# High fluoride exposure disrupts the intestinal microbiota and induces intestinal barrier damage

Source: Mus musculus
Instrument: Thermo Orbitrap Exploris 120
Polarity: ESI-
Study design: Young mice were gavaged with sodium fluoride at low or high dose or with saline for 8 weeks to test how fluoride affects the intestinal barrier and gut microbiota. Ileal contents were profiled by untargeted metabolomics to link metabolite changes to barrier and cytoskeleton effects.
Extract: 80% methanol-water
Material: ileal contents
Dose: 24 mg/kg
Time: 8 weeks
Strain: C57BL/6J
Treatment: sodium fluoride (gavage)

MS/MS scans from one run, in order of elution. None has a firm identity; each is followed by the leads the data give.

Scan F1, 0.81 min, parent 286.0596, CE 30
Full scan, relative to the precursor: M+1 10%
Small [≤ 10 %] | 286.0601 [C8H16NO8S- precursor]
Medium [10–50 %] | 124.0071 [C2H6NO3S- (loss of C6H10O5)]
Large [> 50 %] | 166.0176 [C4H8NO4S- (loss of C4H8O4)]
Result: C8H16NO8S-; most likely C8H17NO8S as [M-H]-. No structure assigned. (p = 0.74).
Candidates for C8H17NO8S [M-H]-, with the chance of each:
  O=S(=O)(O)CCNC1OC(CO)C(O)C(O)C1O (11%)
  O=CC(NCCS(=O)(=O)O)C(O)C(O)C(O)CO (in silico) (6%)
  O=C(CNCCS(=O)(=O)O)C(O)C(O)C(O)CO (4%)
  none of these (79%)

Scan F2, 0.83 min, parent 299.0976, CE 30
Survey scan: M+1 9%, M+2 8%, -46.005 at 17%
Small [≤ 10 %] | 59.0137 [C2H3O2-] 71.0138 [C3H3O2-] 98.9309 119.0539 131.0467 136.8413 145.0613 152.0028 198.9918 219.9366 227.8447 263.9495 273.7282
Medium [10–50 %] | 89.0244 [C3H5O3-] 101.0244 [C4H5O3- (loss of C6H14O7)] 118.0510 119.0352 [C4H7O4- (loss of C6H12O6)] 124.0073 161.0452 [C6H9O5- (loss of C4H10O5)]
Large [> 50 %] | 253.0924 [C9H17O8- (loss of CH2O2)]
Result: Tentative composition C10H19O10-. This ion alone may not settle the call. (p = 0.69)

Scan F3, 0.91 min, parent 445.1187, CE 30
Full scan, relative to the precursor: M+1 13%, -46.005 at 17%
Small [≤ 10 %] | 102.9567
Medium [10–50 %] | 59.0138 [C2H3O2-] 89.0243 [C3H5O3-]
Large [> 50 %] | 103.0034 [C3H3O4-]
Result: Tentative composition C15H25O15-. This ion alone may not settle the call. (p = 0.60)

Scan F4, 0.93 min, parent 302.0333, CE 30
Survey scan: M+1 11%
Small [≤ 10 %] | 79.9572 144.0662 176.0401 177.0741 178.0870 [C10H12NO2- (loss of CO5S)] 188.0567 220.0278 222.0773 [C11H12NO4- (loss of SO3)] 239.9974 [C9H6NO5S- (loss of C2H6O2)] 240.1364 283.9874 284.1228
Medium [10–50 %] | 222.0438 302.0337 [C11H12NO7S- precursor]
Large [> 50 %] | 80.9651 [HO3S-] 176.0713 [C10H10NO2- (loss of CH2O5S)] 258.0437 [C10H12NO5S- (loss of CO2)]
Result: Tentative composition C11H12NO7S-. (p = 0.79)

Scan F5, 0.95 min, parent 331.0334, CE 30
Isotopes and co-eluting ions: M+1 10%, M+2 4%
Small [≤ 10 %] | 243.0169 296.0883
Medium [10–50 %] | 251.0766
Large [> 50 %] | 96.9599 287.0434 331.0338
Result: Neutral losses: CO2 to 287.0434, SO3 to 251.0766. Ranked ion formulas (unconfirmed): C9H15O11S- (64% of fragment height). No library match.

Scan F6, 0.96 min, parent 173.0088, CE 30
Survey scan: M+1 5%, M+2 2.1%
Small [≤ 10 %] | 41.9985 58.0298 72.9929 74.0246 86.0610 87.0563 88.0402 99.0087 101.0241 [C4H5O3- (loss of C2O3)] 129.1031 131.0823
Medium [10–50 %] | 85.0293 [C4H5O2- (loss of C2O4)] 129.0191 [C5H5O4- (loss of CO2)] 130.0508 154.9982 173.0088 [C6H5O6- precursor]
Large [> 50 %] | 111.0085 [C5H3O3- (loss of CH2O3)]
Result: C6H5O6-; most likely C6H6O6 as [M-H]-. No structure assigned. (p = 0.83).
Candidates, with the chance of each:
  3,4-dihydroxyhexa-2,4-dienedioic acid, O=C(O)C=C(O)C(O)=CC(=O)O as [M-H]- (6%)
  Citric acid, O=C(O)CC(O)(CC(=O)O)C(=O)O as [M-H-H2O]- (4%)
  none of these (90%)

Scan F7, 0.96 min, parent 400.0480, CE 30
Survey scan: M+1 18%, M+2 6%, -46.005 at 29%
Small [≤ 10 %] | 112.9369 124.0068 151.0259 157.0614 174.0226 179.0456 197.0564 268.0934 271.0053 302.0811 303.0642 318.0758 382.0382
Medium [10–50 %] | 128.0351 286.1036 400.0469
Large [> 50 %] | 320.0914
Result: Tentative composition C9H21O13P2-. The selected precursor is its M+1 isotope peak.

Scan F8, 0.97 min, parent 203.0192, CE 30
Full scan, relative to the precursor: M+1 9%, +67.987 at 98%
Small [≤ 10 %] | 57.0346 [C3H5O- (loss of C4H2O6)] 59.0138 [C2H3O2- (loss of C5H4O5)] 72.9929 [C2HO3- (loss of C5H6O4)] 74.0247 75.0087 79.0189 [C5H3O- (loss of C2H4O6)] 80.9650 85.0293 [C4H5O2- (loss of C3H2O5)] 87.0087 [C3H3O3- (loss of C4H4O4)] 87.0563 99.0088 111.0083 115.0036 [C4H3O4- (loss of C3H4O3)] 115.0395 123.0087 128.0351 129.0189 129.0663 141.0546 156.9990 158.0820 159.0290 168.0308 173.0934 185.0554
Medium [10–50 %] | 69.0344 [C4H5O- (loss of C3H2O6)] 71.0137 [C3H3O2- (loss of C4H4O5)] 141.0190 [C6H5O4- (loss of CH2O3)] 173.0564
Large [> 50 %] | 97.0293 [C5H5O2- (loss of C2H2O5)] 203.0194 [C7H7O7- precursor]
Result: Tentatively Daucic acid, O=C(O)C1=CC(O)C(O)C(C(=O)O)O1 (C7H8O7, [M-H]-). (p = 0.59).
Candidates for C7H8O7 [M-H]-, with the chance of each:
  Daucic acid, O=C(O)C1=CC(O)C(O)C(C(=O)O)O1 (59%)
  O=C(O)CC(O)C1OC(=O)C(O)=C1O (4%)
  none of these (37%)

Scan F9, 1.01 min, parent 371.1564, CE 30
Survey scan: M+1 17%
Small [≤ 10 %] | 96.9603 112.0405 146.0459 [C5H8NO4-] 162.8600 185.0567 [C7H9N2O4- (loss of C8H14N2O3)] 194.0935 [C9H12N3O2- (loss of C6H11NO5)] 199.0728 [C8H11N2O4- (loss of C7H12N2O3)] 224.1030 257.0775 [C10H13N2O6- (loss of C5H10N2O)]
Medium [10–50 %] | 114.0561 [C5H8NO2-] 127.0512 [C5H7N2O2-] 129.0664 [C5H9N2O2-] 143.0461 [C5H7N2O3-] 145.9308 212.1037 [C9H14N3O3- (loss of C6H9NO4)] 291.0653 327.1653 371.1552 [C15H23N4O7- precursor]
Large [> 50 %] | 128.0350 [C5H6NO3-] 238.0827 [C10H12N3O4- (loss of C5H11NO3)] 242.1138 [C10H16N3O4- (loss of C5H7NO3)] 256.0935 [C10H14N3O5- (loss of C5H9NO2)]
Result: Tentative composition C15H23N4O7-. (p = 0.87)

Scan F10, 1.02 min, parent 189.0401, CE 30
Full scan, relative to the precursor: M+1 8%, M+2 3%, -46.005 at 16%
Small [≤ 10 %] | 59.0138 [C2H3O2- (loss of C5H6O4)] 99.0087 [C4H3O3- (loss of C3H6O3)] 100.9532 102.0559 103.0594 113.9955 128.0351 145.0700 171.0495
Medium [10–50 %] | 144.9590 174.0167 [C6H6O6-•] 189.0403 [C7H9O6- precursor]
Large [> 50 %] | 129.0191 [C5H5O4- (loss of C2H4O2)]
Result: The ion is C7H9O6-. This scan alone may not settle the call. (p = 0.95)

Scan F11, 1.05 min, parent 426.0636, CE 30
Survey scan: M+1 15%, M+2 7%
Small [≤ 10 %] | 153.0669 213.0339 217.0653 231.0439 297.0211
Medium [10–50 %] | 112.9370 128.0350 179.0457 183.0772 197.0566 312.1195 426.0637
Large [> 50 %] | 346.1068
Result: Neutral losses: SO3 to 346.1068. Ranked ion formulas (unconfirmed): C13H20N3O9S2- (93% of fragment height). Top candidate: [M-H]- of C13H21N3O9S2. Assuming C13H20N3O9S2-: main product ions: 346.1068 C13H20N3O6S-, 312.1195 C13H18N3O6-, 297.0211 C8H13N2O6S2-, 231.0439 C8H11N2O4S-, 217.0653 C8H13N2O3S-, 197.0566 C8H9N2O4-, 183.0772 C8H11N2O3-, 179.0457 C8H7N2O3-, 153.0669 C7H9N2O2-, 128.0350 C5H6NO3-, 112.9370 HO3S2-. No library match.

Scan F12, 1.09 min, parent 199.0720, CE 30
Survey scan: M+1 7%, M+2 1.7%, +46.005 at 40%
Small [≤ 10 %] | 74.0068 80.9650 82.0297 [C4H4NO- (loss of C4H7NO3)] 88.0402 [C3H6NO2- (loss of C5H5NO2)] 99.0562 [C4H7N2O- (loss of C4H4O3)] 127.0510 [C5H7N2O2- (loss of C3H4O2)] 127.0873 [C6H11N2O- (loss of C2O3)] 136.0069 142.9462
Large [> 50 %] | 155.0822 [C7H11N2O2- (loss of CO2)] 199.0720 [C8H11N2O4- precursor]
Result: [M-H]- of C8H12N2O4; probably 2-[[(2S)-5-oxopyrrolidine-2-carbonyl]amino]propanoic acid, CC(NC(=O)C1CCC(=O)N1)C(=O)O or a near isomer. (p = 0.70).
Candidates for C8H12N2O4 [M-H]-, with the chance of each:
  2-[[(2S)-5-oxopyrrolidine-2-carbonyl]amino]propanoic acid, CC(NC(=O)C1CCC(=O)N1)C(=O)O (70%)
  CC(NC1=NC(C(=O)O)CC1)C(=O)O (3%)
  none of these (27%)

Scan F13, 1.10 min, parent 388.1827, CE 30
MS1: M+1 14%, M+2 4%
Small [≤ 10 %] | 74.0246 [C2H4NO2-] 113.0356 118.0511 173.0920 [C7H13N2O3-] 186.1242 [C8H16N3O2-] 187.0833 230.1141 [C9H16N3O4- (loss of C6H10N2O3)] 266.1151 287.1355 [C11H19N4O5- (loss of C4H7NO2)]
Medium [10–50 %] | 130.0620 [C4H8N3O2-] 310.1039 [C13H16N3O6- (loss of C2H10N2O)] 327.1299 [C13H19N4O6- (loss of C2H7NO)] 388.1826 [C15H26N5O7- precursor]
Large [> 50 %] | 344.1564 [C13H22N5O6- (loss of C2H4O)]
Result: Tentative composition C15H26N5O7-. (p = 0.75)

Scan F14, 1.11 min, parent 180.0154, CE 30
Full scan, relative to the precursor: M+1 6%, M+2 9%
Small [≤ 10 %] | 59.0137
Medium [10–50 %] | 46.9960 [CH3S- (loss of C4H7NO2S)]
Large [> 50 %] | 92.9836 [C2H5S2- (loss of C3H5NO2)]
Result: C5H10NO2S2-; most likely C5H11NO2S2 as [M-H]-. No structure assigned. (p = 0.76).
Candidates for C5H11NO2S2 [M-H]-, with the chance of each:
  CSCSCC(N)C(=O)O (20%)
  2-amino-3-(ethyldisulfanyl)propanoic acid, CCSSCC(N)C(=O)O (3%)
  none of these (77%)

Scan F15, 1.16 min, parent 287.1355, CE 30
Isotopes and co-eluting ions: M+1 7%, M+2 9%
Small [≤ 10 %] | 73.0406 [C2H5N2O-] 74.0249 [C2H4NO2-] 111.0199 [C4H3N2O2- (loss of C7H16N2O3)] 126.0675 [C5H8N3O- (loss of C6H11NO4)] 131.0465 [C4H7N2O3- (loss of C7H12N2O2)] 155.0827 [C7H11N2O2- (loss of C4H8N2O3)] 202.0170 225.1361 [C10H17N4O2- (loss of CH2O3)] 226.1203 241.0827 [C10H13N2O5- (loss of CH6N2)] 244.1280 279.2469
Medium [10–50 %] | 113.0357 [C4H5N2O2- (loss of C7H14N2O3)] 116.0715 [C5H10NO2- (loss of C6H9N3O3)] 129.1029 [C6H13N2O- (loss of C5H6N2O4)] 153.0303 [C6H5N2O3- (loss of C5H14N2O2)] 170.0568 [C6H8N3O3- (loss of C5H11NO2)] 173.0924 [C7H13N2O3- (loss of C4H6N2O2)] 184.1085 [C8H14N3O2- (loss of C3H5NO3)] 186.1244 [C8H16N3O2- (loss of C3H3NO3)] 189.0223 209.0927 [C10H13N2O3- (loss of CH6N2O2)] 251.0789
Large [> 50 %] | 253.0822 270.1089 [C11H16N3O5- (loss of NH3)] 287.1360 [C11H19N4O5- precursor]
Result: C11H19N4O5-; most likely C11H20N4O5 as [M-H]-. No structure assigned. (p = 0.97).
Candidates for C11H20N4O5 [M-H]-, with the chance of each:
  Asn-Gly-Val, CC(C)C(NC(=O)CNC(=O)C(N)CC(N)=O)C(=O)O (48%)
  none of these (52%)

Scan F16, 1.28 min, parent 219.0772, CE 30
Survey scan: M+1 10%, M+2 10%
Small [≤ 10 %] | 201.0674 [C11H9N2O2- (loss of H2O)]
Medium [10–50 %] | 219.0777 [C11H11N2O3- precursor]
Large [> 50 %] | 157.0768 [C10H9N2- (loss of CH2O3)]
Result: C11H11N2O3-; most likely C11H12N2O3 as [M-H]-. No structure assigned. (p = 0.99).
Candidates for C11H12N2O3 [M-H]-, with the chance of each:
  O=C(O)C1CC2(O)c3ccccc3NC2N1 (30%)
  Oxindolylalanine, NC(CC1C(=O)Nc2ccccc21)C(=O)O (20%)
  O=C(O)C1CC2c3ccccc3NOC2N1 (6%)
  none of these (44%)
